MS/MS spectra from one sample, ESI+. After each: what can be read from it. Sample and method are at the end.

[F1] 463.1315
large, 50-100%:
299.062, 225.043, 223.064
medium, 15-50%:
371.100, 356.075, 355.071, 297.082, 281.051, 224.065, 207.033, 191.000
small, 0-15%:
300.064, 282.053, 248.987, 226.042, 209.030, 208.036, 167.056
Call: No confident formula. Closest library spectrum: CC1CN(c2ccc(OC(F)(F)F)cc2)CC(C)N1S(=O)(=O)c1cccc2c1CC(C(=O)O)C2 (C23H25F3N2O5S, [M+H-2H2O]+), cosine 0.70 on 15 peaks; too weak to name it. Retention 6.3 min.

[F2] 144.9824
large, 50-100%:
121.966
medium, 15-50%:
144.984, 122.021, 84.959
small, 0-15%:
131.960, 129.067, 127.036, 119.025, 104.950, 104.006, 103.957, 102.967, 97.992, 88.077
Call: Reads as inorganic or metal-containing ion. This scan alone may not settle the call. Retention 5.8 min.

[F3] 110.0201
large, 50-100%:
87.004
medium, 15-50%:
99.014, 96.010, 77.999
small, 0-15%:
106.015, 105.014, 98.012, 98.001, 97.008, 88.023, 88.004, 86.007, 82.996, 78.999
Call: Probably not a sample metabolite as such: magnesium adduct ion, MgC2H7O2Na+. This scan alone may not settle the call. Retention 5.7 min.

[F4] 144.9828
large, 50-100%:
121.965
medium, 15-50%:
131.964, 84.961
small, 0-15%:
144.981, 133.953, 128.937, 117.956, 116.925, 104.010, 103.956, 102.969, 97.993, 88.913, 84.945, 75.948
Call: Reads as inorganic or metal-containing ion. Retention 5.9 min.

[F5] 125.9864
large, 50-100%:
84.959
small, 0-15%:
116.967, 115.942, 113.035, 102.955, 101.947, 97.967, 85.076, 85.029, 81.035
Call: Reads as inorganic or metal-containing ion. Retention 5.6 min.

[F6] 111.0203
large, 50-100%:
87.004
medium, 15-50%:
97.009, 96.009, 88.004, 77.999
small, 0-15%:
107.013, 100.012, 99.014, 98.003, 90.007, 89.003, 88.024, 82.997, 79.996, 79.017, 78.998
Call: By mass alone: 96.009 C4H2NO2+. No confident formula. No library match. Retention 5.9 min.

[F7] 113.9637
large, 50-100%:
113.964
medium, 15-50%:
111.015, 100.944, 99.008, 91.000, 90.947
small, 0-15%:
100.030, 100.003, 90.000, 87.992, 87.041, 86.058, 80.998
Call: No confident formula. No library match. Retention 6.1 min.

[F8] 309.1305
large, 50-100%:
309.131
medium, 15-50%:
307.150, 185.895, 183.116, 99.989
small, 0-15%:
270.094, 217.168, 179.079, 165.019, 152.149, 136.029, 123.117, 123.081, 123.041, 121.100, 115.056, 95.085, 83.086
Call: Best ion formula, uncertain: C11H21N2O8+. The call may need more than this one scan. Retention 6.0 min.

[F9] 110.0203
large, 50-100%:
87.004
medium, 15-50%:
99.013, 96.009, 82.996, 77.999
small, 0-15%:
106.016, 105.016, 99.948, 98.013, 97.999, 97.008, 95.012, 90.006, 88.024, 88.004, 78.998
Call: Probably not a sample metabolite as such: magnesium adduct ion, MgC2H7O2Na+. Retention 5.7 min.

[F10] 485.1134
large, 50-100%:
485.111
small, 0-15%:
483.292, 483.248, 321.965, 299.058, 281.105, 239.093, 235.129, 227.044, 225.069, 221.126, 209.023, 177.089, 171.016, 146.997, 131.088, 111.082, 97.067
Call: Best ion formula, uncertain: C23H21F3N2NaO3S+. This ion alone may not settle the call. Retention 6.3 min.
Fragment ions: 131.088 = C7H15S+ | 485.111 = precursor

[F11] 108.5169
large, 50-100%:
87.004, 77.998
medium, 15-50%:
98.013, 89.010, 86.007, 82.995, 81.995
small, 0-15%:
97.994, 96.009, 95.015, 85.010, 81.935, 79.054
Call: No confident formula. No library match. Retention 6.4 min.

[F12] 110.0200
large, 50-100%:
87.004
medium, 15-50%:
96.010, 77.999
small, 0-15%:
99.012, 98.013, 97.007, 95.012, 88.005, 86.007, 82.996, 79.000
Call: Probably not a sample metabolite as such: magnesium adduct ion, MgC2H7O2Na+. Retention 5.7 min.

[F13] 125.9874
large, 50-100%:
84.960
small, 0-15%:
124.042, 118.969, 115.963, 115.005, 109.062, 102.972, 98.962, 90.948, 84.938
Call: Reads as inorganic or metal-containing ion. Retention 5.6 min.

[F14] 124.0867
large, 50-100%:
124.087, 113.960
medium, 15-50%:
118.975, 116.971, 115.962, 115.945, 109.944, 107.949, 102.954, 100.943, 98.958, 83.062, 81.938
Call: Best ion formula, uncertain: C6H10N3+. This scan alone may not settle the call. Some main peaks are unassigned, so the spectrum may be mixed. Retention 6.4 min.

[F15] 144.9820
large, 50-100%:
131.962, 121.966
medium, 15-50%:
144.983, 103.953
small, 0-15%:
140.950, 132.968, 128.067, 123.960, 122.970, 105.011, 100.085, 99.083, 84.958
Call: Probably not a sample metabolite as such: iron adduct ion, FeC3H7NO2+. Retention 5.9 min.

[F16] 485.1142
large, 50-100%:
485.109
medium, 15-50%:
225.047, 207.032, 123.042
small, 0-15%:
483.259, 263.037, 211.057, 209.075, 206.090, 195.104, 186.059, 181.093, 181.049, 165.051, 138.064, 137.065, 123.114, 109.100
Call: No confident formula. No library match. Retention 6.3 min.

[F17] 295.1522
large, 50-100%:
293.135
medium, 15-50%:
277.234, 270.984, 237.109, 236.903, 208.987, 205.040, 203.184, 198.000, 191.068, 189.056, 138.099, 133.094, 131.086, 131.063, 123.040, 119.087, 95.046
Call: By mass alone: 131.086 C10H11+. No confident formula. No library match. Retention 5.6 min.

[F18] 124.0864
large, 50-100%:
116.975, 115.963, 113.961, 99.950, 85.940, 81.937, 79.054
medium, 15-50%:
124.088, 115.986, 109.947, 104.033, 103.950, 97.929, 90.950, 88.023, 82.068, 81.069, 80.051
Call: Best ion formula, uncertain: C6H10N3+. The call may need more than this one scan. Some main peaks are unassigned, so the spectrum may be mixed. Retention 6.3 min.

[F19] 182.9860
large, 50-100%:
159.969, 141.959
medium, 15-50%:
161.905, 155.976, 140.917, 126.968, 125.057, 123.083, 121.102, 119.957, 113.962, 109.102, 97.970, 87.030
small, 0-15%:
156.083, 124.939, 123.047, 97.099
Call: Reads as inorganic or metal-containing ion. Retention 5.9 min.

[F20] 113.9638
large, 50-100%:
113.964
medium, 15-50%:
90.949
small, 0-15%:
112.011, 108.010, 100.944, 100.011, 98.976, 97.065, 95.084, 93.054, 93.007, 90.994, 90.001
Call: No confident formula. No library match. Retention 5.8 min.

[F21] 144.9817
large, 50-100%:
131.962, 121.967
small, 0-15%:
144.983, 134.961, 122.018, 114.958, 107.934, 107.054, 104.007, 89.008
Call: Reads as inorganic or metal-containing ion. Retention 6.0 min.

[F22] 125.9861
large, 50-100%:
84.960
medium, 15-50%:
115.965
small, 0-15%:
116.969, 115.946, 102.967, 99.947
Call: Reads as inorganic or metal-containing ion. This scan alone may not settle the call. Retention 5.6 min.

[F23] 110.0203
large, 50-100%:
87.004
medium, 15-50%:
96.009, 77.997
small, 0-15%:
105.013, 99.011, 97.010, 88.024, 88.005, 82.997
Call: Probably not a sample metabolite as such: magnesium adduct ion, MgC2H7O2Na+. Retention 5.7 min.

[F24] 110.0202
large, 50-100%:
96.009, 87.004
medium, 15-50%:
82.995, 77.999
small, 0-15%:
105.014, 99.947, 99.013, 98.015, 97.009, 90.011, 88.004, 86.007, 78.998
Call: Probably not a sample metabolite as such: magnesium adduct ion, MgC2H7O2Na+. Retention 5.6 min.

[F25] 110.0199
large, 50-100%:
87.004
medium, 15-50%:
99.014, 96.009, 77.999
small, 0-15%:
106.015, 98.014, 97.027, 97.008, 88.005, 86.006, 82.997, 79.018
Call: Probably not a sample metabolite as such: magnesium adduct ion, MgC2H7O2Na+. Retention 5.6 min.

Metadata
Acquired on: maXis
Run type: blank
Method: maXis
Project: UCSF E lenta cultures of 30 isolates
Tags: culture
